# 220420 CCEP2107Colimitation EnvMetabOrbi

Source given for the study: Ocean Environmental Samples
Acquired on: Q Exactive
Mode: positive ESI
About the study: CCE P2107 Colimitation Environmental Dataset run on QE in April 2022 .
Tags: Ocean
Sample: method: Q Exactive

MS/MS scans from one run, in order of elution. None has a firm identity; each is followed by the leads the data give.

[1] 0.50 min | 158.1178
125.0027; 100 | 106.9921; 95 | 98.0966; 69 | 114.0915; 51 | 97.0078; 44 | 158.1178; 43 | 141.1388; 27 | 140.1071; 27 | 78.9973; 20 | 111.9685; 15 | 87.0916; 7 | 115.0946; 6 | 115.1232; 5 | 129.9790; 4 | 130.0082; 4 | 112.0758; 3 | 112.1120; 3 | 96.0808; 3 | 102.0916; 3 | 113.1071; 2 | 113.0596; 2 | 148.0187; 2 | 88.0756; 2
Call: Ion formula probably C8H16NO2+. The call may need more than this one scan. Some main peaks are unassigned, so the spectrum may be mixed.

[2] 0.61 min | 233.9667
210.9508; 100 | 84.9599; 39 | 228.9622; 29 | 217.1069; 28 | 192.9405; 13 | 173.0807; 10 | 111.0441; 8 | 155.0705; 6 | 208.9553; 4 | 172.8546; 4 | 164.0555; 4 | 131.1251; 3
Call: Likely inorganic or metal-containing ion. Estimated probability 0.80.

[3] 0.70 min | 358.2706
358.2696; 100 precursor | 114.0915; 34 C6H12NO+ | 228.1597; 33 C12H22NO3+ (loss of C6H14N2O) | 245.1863; 23 C12H25N2O3+ (loss of C6H11NO) | 341.2439; 14 C18H33N2O4+ (loss of NH3) | 227.1757; 12 C12H23N2O2+ (loss of C6H13NO2) | 340.2591; 7 C18H34N3O3+ (loss of H2O) | 209.1649; 7 C12H21N2O+ (loss of C6H15NO3) | 89.0599; 6 | 132.1020; 6 C6H14NO2+ | 85.0286; 6 C4H5O2+ | 96.0809; 6 C6H10N+ | 195.1232; 5 | 133.0862; 4 | 184.0737; 4 C9H12O4+• | 87.0441; 4 C4H7O2+ | 322.2489; 4 C18H32N3O2+ (loss of 2 H2O) | 103.0392; 3 C4H7O3+ | 104.1070; 3 C5H14NO+ | 127.0393; 3 C6H7O3+ | 323.1144; 2 | 322.2018; 2 | 97.0286; 2 C5H5O2+ | 313.1862; 2 | 129.0549; 2 C6H9O3+ | 75.0444; 2 C3H7O2+ | 100.1121; 2 C6H14N+ | 115.0754; 2 C6H11O2+ | 101.0597; 2 C5H9O2+ | 340.1687; 2 | 145.0499; 2 C6H9O4+ | 86.0965; 2 C5H12N+ | 79.0544; 2 C6H7+ | 196.1333; 2 C11H18NO2+ (loss of C7H18N2O2) | 113.1075; 2 C6H13N2+ | 111.0441; 1 C6H7O2+
Call: Tentatively 6-[6-(6-aminohexanoylamino)hexanoylamino]hexanoic acid, NCCCCCC(=O)NCCCCCC(=O)NCCCCCC(=O)O (C18H35N3O4, [M+H]+). Estimated probability 0.61.
Candidates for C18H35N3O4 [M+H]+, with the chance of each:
- 61% 6-[6-(6-aminohexanoylamino)hexanoylamino]hexanoic acid, NCCCCCC(=O)NCCCCCC(=O)NCCCCCC(=O)O
- 39% something else

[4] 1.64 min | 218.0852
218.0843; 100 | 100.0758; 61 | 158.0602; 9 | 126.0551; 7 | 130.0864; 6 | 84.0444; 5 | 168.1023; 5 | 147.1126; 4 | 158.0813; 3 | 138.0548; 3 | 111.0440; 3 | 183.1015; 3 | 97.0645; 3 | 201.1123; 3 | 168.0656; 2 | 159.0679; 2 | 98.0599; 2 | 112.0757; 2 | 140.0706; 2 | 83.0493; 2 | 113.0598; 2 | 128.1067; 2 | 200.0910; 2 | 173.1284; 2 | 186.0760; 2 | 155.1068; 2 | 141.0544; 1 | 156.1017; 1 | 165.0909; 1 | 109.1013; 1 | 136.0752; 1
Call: Candidate ion formulas, none certain: C9H16NO3S+ (77% of fragment height). Under C9H16NO3S+: peaks explained: 168.1023 C9H14NO2+, 168.0656 C8H10NO3+, 158.0813 C7H12NO3+, 138.0548 C7H8NO2+, 130.0864 C6H12NO2+, 126.0551 C6H8NO2+, 111.0440 C6H7O2+, 100.0758 C5H10NO+, 97.0645 C6H9O+, 84.0444 C4H6NO+. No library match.

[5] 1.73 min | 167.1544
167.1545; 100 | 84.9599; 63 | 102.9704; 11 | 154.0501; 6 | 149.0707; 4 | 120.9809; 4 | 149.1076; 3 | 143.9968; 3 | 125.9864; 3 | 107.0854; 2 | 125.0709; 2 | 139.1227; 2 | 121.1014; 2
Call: The ion is C10H19N2+. A better scan would help confirm this.

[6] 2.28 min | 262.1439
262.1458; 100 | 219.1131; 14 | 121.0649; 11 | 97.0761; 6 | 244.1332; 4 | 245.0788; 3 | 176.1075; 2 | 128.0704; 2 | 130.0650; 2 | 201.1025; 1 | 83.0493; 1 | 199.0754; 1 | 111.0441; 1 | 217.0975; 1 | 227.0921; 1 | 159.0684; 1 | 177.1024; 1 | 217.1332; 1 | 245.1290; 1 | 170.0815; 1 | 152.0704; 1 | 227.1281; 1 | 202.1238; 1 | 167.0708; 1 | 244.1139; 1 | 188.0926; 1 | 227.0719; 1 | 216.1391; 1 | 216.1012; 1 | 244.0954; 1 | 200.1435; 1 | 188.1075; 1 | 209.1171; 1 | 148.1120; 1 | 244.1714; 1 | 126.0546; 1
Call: Precursor loses H2O to 244.1332. Small ions: 170.0815 C8H12NO3+, 167.0708 C9H11O3+, 152.0704 C8H10NO2+, 130.0650 C9H8N+, 128.0704 C6H10NO2+, 121.0649 C8H9O+, 111.0441 C6H7O2+, 97.0761 C5H9N2+, 83.0493 C5H7O+. Formula: undetermined. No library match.

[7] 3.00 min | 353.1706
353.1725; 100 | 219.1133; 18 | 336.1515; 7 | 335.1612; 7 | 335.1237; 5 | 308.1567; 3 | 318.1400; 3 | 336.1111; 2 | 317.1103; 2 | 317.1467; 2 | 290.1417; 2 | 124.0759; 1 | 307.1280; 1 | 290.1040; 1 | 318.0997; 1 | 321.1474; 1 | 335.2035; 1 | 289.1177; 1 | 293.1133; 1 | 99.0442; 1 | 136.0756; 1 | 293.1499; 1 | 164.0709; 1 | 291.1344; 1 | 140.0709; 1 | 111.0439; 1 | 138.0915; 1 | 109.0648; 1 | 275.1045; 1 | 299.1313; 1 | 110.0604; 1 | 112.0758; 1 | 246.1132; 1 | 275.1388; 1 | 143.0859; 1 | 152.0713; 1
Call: Precursor loses H2O to 335.1612. Small ions: 143.0859 C11H11+, 140.0709 C7H10NO2+, 138.0915 C8H12NO+, 136.0756 C8H10NO+, 124.0759 C7H10NO+, 112.0758 C6H10NO+, 111.0439 C6H7O2+, 110.0604 C6H8NO+, 109.0648 C7H9O+, 99.0442 C5H7O2+. Formula: undetermined. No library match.

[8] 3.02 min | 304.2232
114.0914; 100 C6H12NO+ (loss of C8H18N2O3) | 259.1654; 32 C12H23N2O4+ (loss of C2H7N) | 242.1388; 24 | 128.0706; 13 C6H10NO2+ (loss of C8H20N2O2) | 224.1283; 5 | 214.1438; 5 C11H20NO3+ (loss of C3H10N2O) | 111.0441; 4 | 132.1019; 3 | 100.0757; 3 | 96.0808; 2
Call: Ion formula probably C14H30N3O4+. Estimated probability 0.54.

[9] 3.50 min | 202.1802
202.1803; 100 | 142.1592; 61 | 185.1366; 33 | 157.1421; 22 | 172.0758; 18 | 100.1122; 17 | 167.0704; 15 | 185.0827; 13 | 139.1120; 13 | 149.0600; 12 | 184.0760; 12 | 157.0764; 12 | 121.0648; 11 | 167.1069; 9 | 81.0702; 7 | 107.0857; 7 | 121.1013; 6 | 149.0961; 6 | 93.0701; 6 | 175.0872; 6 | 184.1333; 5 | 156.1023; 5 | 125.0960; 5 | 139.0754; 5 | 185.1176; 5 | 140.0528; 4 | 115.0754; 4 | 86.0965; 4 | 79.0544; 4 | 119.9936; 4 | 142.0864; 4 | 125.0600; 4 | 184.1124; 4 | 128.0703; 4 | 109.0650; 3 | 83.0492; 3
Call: Ion formula probably C11H24NO2+.

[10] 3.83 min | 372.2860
210.1490; 100 C12H20NO2+ (loss of C7H18N2O2) | 337.2119; 30 | 182.1541; 27 C11H20NO+ (loss of C8H18N2O3) | 372.2861; 23 precursor | 228.1597; 18 C12H22NO3+ (loss of C7H16N2O) | 100.1121; 15 C6H14N+ | 128.0707; 15 C6H10NO2+ | 354.2387; 13 | 355.2222; 13 | 227.1756; 13 C12H23N2O2+ (loss of C7H15NO2) | 242.1752; 10 C13H24NO3+ (loss of C6H14N2O) | 114.0914; 10 C6H12NO+ | 111.0441; 9 C6H7O2+ | 245.1861; 9 C12H25N2O3+ (loss of C7H13NO) | 117.0547; 9 C5H9O3+ | 259.2018; 7 C13H27N2O3+ (loss of C6H11NO) | 337.1276; 7 | 209.1650; 6 C12H21N2O+ (loss of C7H17NO3) | 100.0757; 5 C5H10NO+ | 140.0706; 5 C7H10NO2+ | 89.0598; 5 | 319.1172; 4 | 355.1380; 4 | 291.1227; 4 | 319.1538; 4 | 146.1176; 4 | 133.0860; 4 | 337.1661; 3 | 355.2607; 3 | 336.2283; 3 | 273.1122; 3 | 147.1169; 2 | 192.1383; 2 | 112.0757; 2 | 83.0857; 2
Call: Ion formula probably C19H38N3O4+. Estimated probability 0.67.

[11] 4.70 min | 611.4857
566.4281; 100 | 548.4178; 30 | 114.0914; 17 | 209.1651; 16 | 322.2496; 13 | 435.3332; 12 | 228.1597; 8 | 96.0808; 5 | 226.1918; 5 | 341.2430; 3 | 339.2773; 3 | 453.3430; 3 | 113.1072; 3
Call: Precursor loses C2H7N to 566.4281. Small ions: 114.0914 C6H12NO+, 96.0808 C6H10N+. Formula: undetermined. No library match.

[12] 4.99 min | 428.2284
393.1543; 100 | 375.1436; 71 | 347.1489; 58 C19H23O6+ (loss of C2H11NO2) | 411.1644; 49 | 329.1385; 46 C19H21O5+ (loss of C2H13NO3) | 365.1599; 38 C19H25O7+ (loss of C2H9NO) | 301.1437; 31 C18H21O4+ (loss of C3H13NO4) | 375.1821; 31 | 357.1331; 27 | 393.1931; 26 | 287.1279; 22 | 283.1331; 21 C18H19O3+ (loss of C3H15NO5) | 329.1751; 21 C20H25O4+ (loss of CH9NO4) | 333.1334; 20 C18H21O6+ (loss of C3H13NO2) | 357.1703; 20 C21H25O5+ (loss of H9NO3) | 311.1275; 20 C19H19O4+ (loss of C2H15NO4) | 351.1438; 19 C18H23O7+ (loss of C3H11NO) | 319.1544; 18 C18H23O5+ (loss of C3H11NO3) | 259.1331; 17 | 269.1177; 16 | 285.1486; 15 C18H21O3+ (loss of C3H13NO5) | 305.1384; 15 | 229.1226; 15 C15H17O2+ (loss of C6H17NO6) | 241.1226; 15 | 315.1230; 15 C18H19O5+ (loss of C3H15NO3) | 311.1642; 14 C20H23O3+ (loss of CH11NO5) | 255.1379; 13 | 273.1484; 13 | 347.1860; 13 C20H27O5+ (loss of CH7NO3) | 227.1077; 13 C15H15O2+ | 157.1013; 13 C12H13+ | 273.1122; 13 | 215.1065; 12 C14H15O2+ | 331.1539; 12 C19H23O5+ (loss of C2H11NO3) | 243.1387; 12 | 95.0491; 11 C6H7O+
Call: Ion C21H34NO8+, likely [M+NH4]+ of C21H30O8; structure open. Estimated probability 0.91.

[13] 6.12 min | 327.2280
264.1954; 100 C16H26NO2+ (loss of CH5NO2) | 198.1491; 70 C11H20NO2+ (loss of C6H11NO2) | 310.1360; 65 | 310.1712; 58 | 95.0856; 52 C7H11+ | 281.2225; 52 C16H29N2O2+ (loss of CH2O2) | 109.1016; 49 C8H13+ | 81.0702; 46 C6H9+ | 292.1613; 41 | 119.0856; 40 C9H11+ | 292.1250; 39 | 123.0806; 39 C8H11O+ | 217.1222; 39 C14H17O2+ (loss of C3H14N2O2) | 107.0856; 38 C8H11+ | 291.1591; 36 | 249.1115; 36 | 128.0707; 35 C6H10NO2+ (loss of C11H21NO2) | 203.1075; 35 | 161.0966; 34 C11H13O+ (loss of C6H18N2O3) | 217.0861; 32 | 95.0496; 32 C6H7O+ | 135.0808; 32 C9H11O+ (loss of C8H20N2O3) | 309.2190; 32 | 83.0494; 31 C5H7O+ | 149.0962; 31 C10H13O+ (loss of C7H18N2O3) | 93.0702; 29 C7H9+ | 145.1013; 29 C11H13+ (loss of C6H18N2O4) | 189.0909; 29 | 147.1167; 29 C11H15+ (loss of C6H16N2O4) | 97.0651; 29 C6H9O+ | 309.1348; 28 | 133.1016; 27 C10H13+ (loss of C7H18N2O4) | 109.0650; 27 C7H9O+ | 177.0911; 27 C11H13O2+ (loss of C6H18N2O2) | 159.1169; 27 C12H15+ (loss of C5H16N2O4) | 171.1170; 27 C13H15+ (loss of C4H16N2O4)
Call: Ion formula probably C17H31N2O4+. Estimated probability 0.78.

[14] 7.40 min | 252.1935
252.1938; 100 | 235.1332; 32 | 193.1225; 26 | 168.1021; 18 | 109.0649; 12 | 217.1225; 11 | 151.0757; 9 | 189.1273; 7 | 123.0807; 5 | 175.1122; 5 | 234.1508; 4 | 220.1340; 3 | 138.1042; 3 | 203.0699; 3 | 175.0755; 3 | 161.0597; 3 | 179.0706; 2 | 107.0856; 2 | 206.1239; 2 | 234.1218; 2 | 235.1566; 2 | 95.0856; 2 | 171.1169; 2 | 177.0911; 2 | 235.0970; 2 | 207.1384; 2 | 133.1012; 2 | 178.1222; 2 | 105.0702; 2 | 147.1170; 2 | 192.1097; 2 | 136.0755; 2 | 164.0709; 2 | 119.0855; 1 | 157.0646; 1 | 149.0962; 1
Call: The ion is C13H27NNaO2+. Another ion of the same compound would help confirm this.

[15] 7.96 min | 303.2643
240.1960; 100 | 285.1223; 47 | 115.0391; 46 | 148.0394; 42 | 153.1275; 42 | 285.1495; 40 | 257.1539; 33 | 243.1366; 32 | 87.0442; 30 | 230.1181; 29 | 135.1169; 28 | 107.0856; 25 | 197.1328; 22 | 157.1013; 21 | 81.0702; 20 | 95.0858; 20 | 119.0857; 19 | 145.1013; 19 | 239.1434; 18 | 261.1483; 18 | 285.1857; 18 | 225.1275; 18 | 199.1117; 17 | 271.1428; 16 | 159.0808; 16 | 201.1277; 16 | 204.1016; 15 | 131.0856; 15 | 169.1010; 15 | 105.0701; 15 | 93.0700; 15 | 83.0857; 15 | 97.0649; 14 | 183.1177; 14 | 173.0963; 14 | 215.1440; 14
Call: The ion is C16H35N2O3+. Another ion of the same compound would help confirm this.
